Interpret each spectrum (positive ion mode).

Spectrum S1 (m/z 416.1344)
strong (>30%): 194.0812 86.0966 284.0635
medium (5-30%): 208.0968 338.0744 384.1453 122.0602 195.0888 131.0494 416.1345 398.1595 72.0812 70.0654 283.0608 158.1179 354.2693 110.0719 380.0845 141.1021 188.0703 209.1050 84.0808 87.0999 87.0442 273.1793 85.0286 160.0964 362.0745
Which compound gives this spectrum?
Low-mass fragments fit 158.1179 C8H16NO2+, 141.1021 C7H13N2O+, 122.0602 C7H8NO+, 87.0442 C4H7O2+, 86.0966 C5H12N+, 84.0808 C5H10N+, 72.0812 C4H10N+, 70.0654 C4H8N+. RT 3.0 min.

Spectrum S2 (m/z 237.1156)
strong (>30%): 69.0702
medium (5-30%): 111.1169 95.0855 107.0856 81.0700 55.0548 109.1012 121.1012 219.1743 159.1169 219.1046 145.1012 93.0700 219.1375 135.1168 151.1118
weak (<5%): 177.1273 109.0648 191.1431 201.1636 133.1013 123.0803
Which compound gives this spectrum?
Tentative formulas, best first: C10H21O4S+, score 0.36. Low-mass fragments fit 159.1169 C12H15+, 111.1169 C8H15+, 109.1012 C8H13+, 107.0856 C8H11+, 95.0855 C7H11+, 93.0700 C7H9+, 81.0700 C6H9+, 69.0702 C5H9+. RT 3.1 min.

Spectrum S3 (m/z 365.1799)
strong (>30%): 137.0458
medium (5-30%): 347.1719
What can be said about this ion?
Tentative formulas, best first: C15H26N4NaO5+, score 0.14. Low-mass fragments fit 137.0458 C5H5N4O+. RT 3.2 min.

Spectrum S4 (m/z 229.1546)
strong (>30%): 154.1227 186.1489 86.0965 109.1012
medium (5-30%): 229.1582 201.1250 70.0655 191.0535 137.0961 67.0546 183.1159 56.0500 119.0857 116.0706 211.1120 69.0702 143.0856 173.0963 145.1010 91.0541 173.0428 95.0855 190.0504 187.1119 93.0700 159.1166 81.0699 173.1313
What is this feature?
Ion C11H21N2O3+, likely [M+H]+ of C11H20N2O3; structure open. Class: Carboxylic acids and derivatives. (p = 0.79). RT 3.4 min.

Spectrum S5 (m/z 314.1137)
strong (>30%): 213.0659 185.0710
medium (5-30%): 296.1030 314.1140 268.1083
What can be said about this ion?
[M+H]+ of C16H15N3O4; best candidate, uncertain: CC(O)C(NC(=O)c1cc2c(cn1)[nH]c1ccccc12)C(=O)O. (p = 0.64). RT 3.4 min.
Chance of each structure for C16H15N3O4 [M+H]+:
  CC(O)C(NC(=O)c1cc2c(cn1)[nH]c1ccccc12)C(=O)O 0.64
  none of these 0.36

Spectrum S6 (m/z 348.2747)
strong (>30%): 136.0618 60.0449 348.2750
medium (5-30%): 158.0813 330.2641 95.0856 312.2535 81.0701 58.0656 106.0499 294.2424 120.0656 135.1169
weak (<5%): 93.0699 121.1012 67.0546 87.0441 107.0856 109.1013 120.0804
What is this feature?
Best ion formula, uncertain: C18H38NO5+. Another ion of the same compound would help confirm this. RT 3.4 min.

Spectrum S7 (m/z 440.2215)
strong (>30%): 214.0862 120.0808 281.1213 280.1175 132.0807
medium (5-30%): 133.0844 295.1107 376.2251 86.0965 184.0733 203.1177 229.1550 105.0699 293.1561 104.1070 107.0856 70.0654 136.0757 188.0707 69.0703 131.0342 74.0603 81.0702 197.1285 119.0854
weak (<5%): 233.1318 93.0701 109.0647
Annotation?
Tentative formulas, best first: C21H34N3O5S+, score 0.53. The first would be C21H33N3O5S as [M+H]+. Low-mass fragments fit 136.0757 C8H10NO+, 132.0807 C9H10N+, 120.0808 C8H10N+, 107.0856 C8H11+, 105.0699 C8H9+, 104.1070 C5H14NO+, 86.0965 C5H12N+, 70.0654 C4H8N+. RT 3.5 min.

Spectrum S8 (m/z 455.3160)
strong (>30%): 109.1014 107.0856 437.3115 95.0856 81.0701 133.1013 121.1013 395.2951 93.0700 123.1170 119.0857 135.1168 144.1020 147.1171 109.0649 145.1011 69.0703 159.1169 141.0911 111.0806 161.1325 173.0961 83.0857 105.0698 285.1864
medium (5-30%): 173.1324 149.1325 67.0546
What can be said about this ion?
Losses from the precursor: C2H4O2 to 395.2951. Low-mass fragments fit 144.1020 C7H14NO2+, 123.1170 C9H15+, 119.0857 C9H11+, 109.1014 C8H13+, 107.0856 C8H11+, 95.0856 C7H11+, 93.0700 C7H9+, 81.0701 C6H9+. RT 4.1 min.

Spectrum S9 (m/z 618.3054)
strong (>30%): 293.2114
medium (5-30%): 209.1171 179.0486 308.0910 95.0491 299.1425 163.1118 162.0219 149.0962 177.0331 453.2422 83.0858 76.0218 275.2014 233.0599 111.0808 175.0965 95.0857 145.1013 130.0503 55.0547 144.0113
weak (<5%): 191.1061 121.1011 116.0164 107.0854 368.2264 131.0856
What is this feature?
Tentative formulas, best first: C28H48N3O10S+, score 0.62. The first would be C28H47N3O10S as [M+H]+. Low-mass fragments fit 163.1118 C11H15O+, 149.0962 C10H13O+, 130.0503 C5H8NO3+, 111.0808 C7H11O+, 95.0857 C7H11+, 95.0491 C6H7O+, 83.0858 C6H11+, 55.0547 C4H7+. RT 4.2 min.

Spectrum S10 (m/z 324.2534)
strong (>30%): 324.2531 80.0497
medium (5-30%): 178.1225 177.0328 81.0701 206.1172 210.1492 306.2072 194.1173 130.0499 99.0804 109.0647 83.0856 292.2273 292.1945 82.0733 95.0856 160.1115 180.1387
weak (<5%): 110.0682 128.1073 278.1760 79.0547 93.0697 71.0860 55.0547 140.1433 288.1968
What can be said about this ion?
Ion C19H34NO3+, likely [M+H]+ of C19H33NO3; structure open. (p = 0.70). RT 4.3 min.

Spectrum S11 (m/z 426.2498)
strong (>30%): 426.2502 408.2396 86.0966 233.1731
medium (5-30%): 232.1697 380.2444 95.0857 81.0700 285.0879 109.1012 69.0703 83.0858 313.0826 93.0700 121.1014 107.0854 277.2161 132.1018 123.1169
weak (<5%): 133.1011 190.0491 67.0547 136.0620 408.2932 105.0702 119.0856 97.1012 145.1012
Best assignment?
Ion formula C23H32N5O3+; adduct and structure open. A better scan would help confirm this. (p = 0.94). RT 4.5 min.

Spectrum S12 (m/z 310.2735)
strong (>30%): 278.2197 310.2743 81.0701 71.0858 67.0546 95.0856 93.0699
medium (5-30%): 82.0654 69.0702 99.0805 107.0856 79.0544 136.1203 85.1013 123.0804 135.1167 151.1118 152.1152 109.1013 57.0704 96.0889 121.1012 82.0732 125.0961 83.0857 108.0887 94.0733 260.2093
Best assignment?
Ion formula C19H36NO2+; adduct and structure open. (p = 0.98). RT 5.2 min.

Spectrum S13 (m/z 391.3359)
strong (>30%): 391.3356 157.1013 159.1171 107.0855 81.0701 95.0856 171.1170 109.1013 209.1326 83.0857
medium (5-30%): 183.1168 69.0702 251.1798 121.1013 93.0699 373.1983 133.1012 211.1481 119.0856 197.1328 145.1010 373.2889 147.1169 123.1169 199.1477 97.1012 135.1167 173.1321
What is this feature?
Best ion formula, uncertain: C29H43+. Another ion of the same compound would help confirm this. (p = 0.86). RT 5.3 min.

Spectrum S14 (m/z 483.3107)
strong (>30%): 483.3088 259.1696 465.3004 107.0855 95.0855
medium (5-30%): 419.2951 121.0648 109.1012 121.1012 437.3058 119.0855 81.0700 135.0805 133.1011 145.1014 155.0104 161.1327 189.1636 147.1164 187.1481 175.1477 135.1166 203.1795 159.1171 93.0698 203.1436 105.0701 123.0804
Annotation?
Ion formula C30H43O5+; adduct and structure open. A better scan would help confirm this. (p = 0.97). RT 5.7 min.

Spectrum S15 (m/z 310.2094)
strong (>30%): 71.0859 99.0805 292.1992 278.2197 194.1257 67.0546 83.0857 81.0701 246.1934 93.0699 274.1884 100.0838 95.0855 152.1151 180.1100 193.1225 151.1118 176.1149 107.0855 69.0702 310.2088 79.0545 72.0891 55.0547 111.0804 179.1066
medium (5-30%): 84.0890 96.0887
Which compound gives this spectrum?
Ion formula C18H29O4+; adduct and structure open. The selected precursor is its M+1 isotope peak. (p = 0.97). RT 5.8 min.

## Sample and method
Source given for the study: environmental samples
Acquired on: Q Exactive
Preparation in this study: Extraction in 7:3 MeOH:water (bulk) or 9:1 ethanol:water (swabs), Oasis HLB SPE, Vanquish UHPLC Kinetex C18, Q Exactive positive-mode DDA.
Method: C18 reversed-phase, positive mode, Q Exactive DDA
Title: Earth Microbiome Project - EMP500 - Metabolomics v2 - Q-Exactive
